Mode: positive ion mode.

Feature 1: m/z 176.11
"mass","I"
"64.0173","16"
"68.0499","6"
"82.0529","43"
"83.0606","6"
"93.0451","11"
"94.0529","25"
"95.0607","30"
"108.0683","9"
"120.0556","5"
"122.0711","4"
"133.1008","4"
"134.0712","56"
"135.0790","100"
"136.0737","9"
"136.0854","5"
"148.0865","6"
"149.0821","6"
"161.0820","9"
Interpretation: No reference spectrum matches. Formula: undetermined. It comes off at 611 s.

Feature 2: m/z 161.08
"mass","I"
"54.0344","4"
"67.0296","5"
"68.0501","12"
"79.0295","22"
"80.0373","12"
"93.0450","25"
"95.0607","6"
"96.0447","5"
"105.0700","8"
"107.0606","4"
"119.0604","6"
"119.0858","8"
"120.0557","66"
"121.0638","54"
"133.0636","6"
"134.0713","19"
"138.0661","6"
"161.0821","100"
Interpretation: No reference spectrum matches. Formula: undetermined. Small ions: 107.0606 C6H7N2+, 96.0447 C5H6NO+, 95.0607 C5H7N2+, 93.0450 C5H5N2+, 79.0295 C4H3N2+, 68.0501 C4H6N+, 67.0296 C3H3N2+, 54.0344 C3H4N+. It comes off at 611 s.

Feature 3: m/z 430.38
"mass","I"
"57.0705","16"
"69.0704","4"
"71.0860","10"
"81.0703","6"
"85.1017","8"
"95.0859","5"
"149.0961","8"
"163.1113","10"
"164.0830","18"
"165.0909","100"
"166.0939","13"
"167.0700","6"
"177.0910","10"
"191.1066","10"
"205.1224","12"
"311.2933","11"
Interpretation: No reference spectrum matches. Formula: undetermined. Small ions: 149.0961 C10H13O+, 85.1017 C6H13+, 81.0703 C6H9+, 71.0860 C5H11+, 57.0705 C4H9+. It comes off at 611 s.

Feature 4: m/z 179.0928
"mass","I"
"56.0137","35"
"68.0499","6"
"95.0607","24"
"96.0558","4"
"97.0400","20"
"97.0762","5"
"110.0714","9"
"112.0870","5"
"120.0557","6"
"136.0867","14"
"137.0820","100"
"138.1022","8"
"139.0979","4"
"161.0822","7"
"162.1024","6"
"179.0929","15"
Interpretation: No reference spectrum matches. Formula: undetermined. Small ions: 161.0822 C8H9N4+, 137.0820 C6H9N4+, 136.0867 C7H10N3+, 120.0557 C6H6N3+, 110.0714 C5H8N3+, 97.0762 C5H9N2+, 97.0400 C4H5N2O+, 95.0607 C5H7N2+, 68.0499 C4H6N+, 56.0137 C2H2NO+. It comes off at 613 s.

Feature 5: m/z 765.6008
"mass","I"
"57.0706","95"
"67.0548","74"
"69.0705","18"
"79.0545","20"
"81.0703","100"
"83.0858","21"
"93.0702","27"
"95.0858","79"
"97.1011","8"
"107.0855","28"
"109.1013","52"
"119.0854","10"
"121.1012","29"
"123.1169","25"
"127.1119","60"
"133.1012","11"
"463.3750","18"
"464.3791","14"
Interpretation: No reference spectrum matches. Formula: undetermined. Small ions: 133.1012 C10H13+, 127.1119 C8H15O+, 123.1169 C9H15+, 121.1012 C9H13+, 119.0854 C9H11+, 109.1013 C8H13+, 107.0855 C8H11+, 97.1011 C7H13+, 95.0858 C7H11+, 93.0702 C7H9+, 83.0858 C6H11+, 81.0703 C6H9+, 79.0545 C6H7+, 69.0705 C5H9+, 67.0548 C5H7+. It comes off at 611 s.

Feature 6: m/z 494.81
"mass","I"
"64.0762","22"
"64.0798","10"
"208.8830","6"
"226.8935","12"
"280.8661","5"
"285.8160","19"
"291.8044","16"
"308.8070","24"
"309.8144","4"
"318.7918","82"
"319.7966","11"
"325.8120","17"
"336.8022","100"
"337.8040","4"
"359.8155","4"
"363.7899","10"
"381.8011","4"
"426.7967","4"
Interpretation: Reads as inorganic or metal-containing ion. Estimated probability 0.80. It comes off at 613 s.

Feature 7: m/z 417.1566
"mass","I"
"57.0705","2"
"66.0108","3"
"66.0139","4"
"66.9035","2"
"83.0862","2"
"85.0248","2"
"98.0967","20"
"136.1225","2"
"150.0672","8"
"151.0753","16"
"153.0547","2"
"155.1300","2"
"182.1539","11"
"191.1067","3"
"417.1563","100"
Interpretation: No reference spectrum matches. Formula: undetermined. Small ions: 153.0547 C8H9O3+, 98.0967 C6H12N+, 83.0862 C6H11+, 57.0705 C4H9+. It comes off at 612 s.

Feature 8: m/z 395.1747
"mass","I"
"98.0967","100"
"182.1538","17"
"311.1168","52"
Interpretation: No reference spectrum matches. Formula: undetermined. Small ions: 98.0967 C6H12N+. It comes off at 612 s.

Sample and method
Sample origin: Euphorbiaceae
Acquired on: Q-Exactive Plus
Preparation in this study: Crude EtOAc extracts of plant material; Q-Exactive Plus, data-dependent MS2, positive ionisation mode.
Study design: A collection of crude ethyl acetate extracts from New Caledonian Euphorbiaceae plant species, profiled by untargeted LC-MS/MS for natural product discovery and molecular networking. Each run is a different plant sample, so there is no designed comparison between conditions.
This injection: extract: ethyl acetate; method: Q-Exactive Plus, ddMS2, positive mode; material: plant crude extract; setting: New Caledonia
Study: New Caledonian Euphorbiaceae part1
